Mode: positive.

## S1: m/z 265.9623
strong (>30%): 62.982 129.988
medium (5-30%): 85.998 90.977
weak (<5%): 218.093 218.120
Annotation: Reads as inorganic or metal-containing ion. Confidence 0.80. RT 729 s.

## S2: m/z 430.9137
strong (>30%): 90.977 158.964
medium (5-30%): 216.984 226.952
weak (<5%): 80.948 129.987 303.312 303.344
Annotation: Reads as salt cluster ion (C6H6O12Na7+). Confidence 0.84. RT 730 s.

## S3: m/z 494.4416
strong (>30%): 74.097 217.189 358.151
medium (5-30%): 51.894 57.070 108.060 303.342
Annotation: Low-mass fragments fit 74.097 C4H12N+, 57.070 C4H9+. RT 731 s.

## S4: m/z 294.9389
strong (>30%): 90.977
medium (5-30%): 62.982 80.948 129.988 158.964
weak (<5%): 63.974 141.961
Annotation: Reads as inorganic or metal-containing ion. Confidence 0.80. RT 731 s.

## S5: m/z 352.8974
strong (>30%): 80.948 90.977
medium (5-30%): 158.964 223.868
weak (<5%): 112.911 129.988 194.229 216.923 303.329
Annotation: Reads as inorganic or metal-containing ion. Confidence 0.80. RT 732 s.

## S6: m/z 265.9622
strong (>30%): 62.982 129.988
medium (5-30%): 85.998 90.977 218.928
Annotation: Reads as inorganic or metal-containing ion. Confidence 0.80. RT 734 s.

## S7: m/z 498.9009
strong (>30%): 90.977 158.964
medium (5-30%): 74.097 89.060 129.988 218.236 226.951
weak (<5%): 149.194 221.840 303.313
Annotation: Reads as salt cluster ion (C7H3O10F6Na6+). Confidence 0.96. RT 735 s.

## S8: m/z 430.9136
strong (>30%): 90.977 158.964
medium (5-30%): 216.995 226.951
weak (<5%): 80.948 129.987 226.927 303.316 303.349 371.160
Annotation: Reads as salt cluster ion (C6H6O12Na7+). Confidence 0.84. RT 736 s.

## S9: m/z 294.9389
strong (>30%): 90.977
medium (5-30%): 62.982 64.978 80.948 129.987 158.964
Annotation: Reads as inorganic or metal-containing ion. Confidence 0.80. RT 736 s.

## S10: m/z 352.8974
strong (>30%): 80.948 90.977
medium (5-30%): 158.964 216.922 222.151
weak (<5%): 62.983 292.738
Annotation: Reads as inorganic or metal-containing ion. Confidence 0.80. RT 738 s.

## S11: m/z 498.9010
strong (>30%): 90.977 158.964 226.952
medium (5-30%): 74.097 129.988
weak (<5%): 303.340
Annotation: Reads as salt cluster ion (C7H3O10F6Na6+). Confidence 0.96. RT 740 s.

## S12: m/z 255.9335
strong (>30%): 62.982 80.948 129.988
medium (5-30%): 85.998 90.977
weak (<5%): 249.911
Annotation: Reads as inorganic or metal-containing ion. Confidence 0.80. RT 741 s.

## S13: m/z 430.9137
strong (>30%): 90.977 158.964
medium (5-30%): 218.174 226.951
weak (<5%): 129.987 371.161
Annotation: Reads as salt cluster ion (C6H6O12Na7+). Confidence 0.84. RT 741 s.

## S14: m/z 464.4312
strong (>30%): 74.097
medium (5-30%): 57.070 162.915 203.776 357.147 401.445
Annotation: Low-mass fragments fit 74.097 C4H12N+, 57.070 C4H9+. RT 741 s.

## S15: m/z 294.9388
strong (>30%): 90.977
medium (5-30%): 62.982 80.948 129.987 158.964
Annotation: Reads as inorganic or metal-containing ion. Confidence 0.80. RT 743 s.

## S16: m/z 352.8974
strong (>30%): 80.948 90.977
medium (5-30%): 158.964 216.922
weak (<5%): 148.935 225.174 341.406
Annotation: Reads as inorganic or metal-containing ion. Confidence 0.80. RT 744 s.

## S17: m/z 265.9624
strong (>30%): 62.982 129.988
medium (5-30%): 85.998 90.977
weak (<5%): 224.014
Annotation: Reads as inorganic or metal-containing ion. Confidence 0.80. RT 745 s.

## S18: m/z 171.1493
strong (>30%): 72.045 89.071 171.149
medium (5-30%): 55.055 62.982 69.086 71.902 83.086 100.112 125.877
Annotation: Ion C9H19N2O+, likely [M+H]+ of C9H18N2O; structure open. Confidence 0.88. RT 745 s.
Structure candidates for C9H18N2O [M+H]+, most likely first: 3-Cyclohexyl-1,1-dimethylurea, CN(C)C(=O)NC1CCCCC1 19%; none of these 81%
Assigned peaks: 55.055: C4H7+ loss of C5H12N2O; 72.045: C3H6NO+ loss of C6H13N; 83.086: C6H11+ loss of C3H8N2O; 89.071: C3H9N2O+ loss of C6H10; 100.112: C6H14N+ loss of C3H5NO; 171.149: C9H19N2O+ (precursor)

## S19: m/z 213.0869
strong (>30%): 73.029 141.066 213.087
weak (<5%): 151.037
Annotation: Ion C9H13N2O4+, likely [M+H]+ of C9H12N2O4; structure open. Confidence 0.86. RT 746 s.
Assigned peaks: 73.029: C3H5O2+ loss of C6H8N2O2; 141.066: C6H9N2O2+ loss of C3H4O2; 213.087: C9H13N2O4+ (precursor)

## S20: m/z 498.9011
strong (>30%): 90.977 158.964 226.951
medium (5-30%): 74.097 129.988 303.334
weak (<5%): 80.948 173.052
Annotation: Reads as salt cluster ion (C7H3O10F6Na6+). Confidence 0.96. RT 746 s.

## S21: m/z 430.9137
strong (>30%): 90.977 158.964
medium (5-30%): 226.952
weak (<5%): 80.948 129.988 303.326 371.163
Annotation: Reads as salt cluster ion (C6H6O12Na7+). Confidence 0.84. RT 747 s.

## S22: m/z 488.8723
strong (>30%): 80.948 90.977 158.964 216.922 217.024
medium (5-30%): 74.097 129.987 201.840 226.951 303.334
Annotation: Reads as inorganic or metal-containing ion. Confidence 0.80. RT 747 s.

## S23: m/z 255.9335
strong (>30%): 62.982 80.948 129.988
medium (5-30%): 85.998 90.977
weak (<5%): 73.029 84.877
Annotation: Reads as inorganic or metal-containing ion. Confidence 0.80. RT 748 s.

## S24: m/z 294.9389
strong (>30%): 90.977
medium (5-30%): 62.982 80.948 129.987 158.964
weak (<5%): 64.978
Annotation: Reads as inorganic or metal-containing ion. Confidence 0.80. RT 749 s.

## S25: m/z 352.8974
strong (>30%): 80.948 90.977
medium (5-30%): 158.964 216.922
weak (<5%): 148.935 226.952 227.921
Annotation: Reads as inorganic or metal-containing ion. Confidence 0.80. RT 749 s.

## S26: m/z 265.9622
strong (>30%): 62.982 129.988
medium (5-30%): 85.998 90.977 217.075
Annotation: Reads as inorganic or metal-containing ion. Confidence 0.80. RT 750 s.

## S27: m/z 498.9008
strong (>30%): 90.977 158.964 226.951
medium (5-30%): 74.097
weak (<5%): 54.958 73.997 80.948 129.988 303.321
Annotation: Reads as salt cluster ion (C7H3O10F6Na6+). Confidence 0.96. RT 752 s.

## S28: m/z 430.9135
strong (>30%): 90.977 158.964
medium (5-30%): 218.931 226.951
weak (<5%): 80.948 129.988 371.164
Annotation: Reads as salt cluster ion (C6H6O12Na7+). Confidence 0.84. RT 752 s.

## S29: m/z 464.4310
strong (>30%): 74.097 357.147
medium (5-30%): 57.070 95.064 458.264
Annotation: Low-mass fragments fit 74.097 C4H12N+, 57.070 C4H9+. RT 753 s.

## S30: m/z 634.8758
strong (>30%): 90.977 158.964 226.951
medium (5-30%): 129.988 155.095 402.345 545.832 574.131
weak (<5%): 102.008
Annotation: Reads as inorganic or metal-containing ion. Confidence 0.80. RT 754 s.

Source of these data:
Source given for the study: environmental samples
Mass spectrometer: Q Exactive
Method: LC-MS/MS positive mode, Q Exactive
Setting: shipboard incubation experiment
Material: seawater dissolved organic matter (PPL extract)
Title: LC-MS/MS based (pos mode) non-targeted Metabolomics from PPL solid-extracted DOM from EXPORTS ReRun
